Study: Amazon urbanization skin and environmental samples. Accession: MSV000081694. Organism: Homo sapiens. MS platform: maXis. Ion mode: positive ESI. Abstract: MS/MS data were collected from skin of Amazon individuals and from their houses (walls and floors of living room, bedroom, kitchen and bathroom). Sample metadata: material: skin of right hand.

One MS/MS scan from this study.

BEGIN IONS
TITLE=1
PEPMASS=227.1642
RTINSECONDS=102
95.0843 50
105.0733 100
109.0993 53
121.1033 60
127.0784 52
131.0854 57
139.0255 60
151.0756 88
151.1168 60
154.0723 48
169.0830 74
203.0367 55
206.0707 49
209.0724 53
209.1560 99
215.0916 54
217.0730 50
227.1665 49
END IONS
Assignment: Best ion formula, uncertain: C13H23O3+. Much of the strong signal is not assigned to this ion.
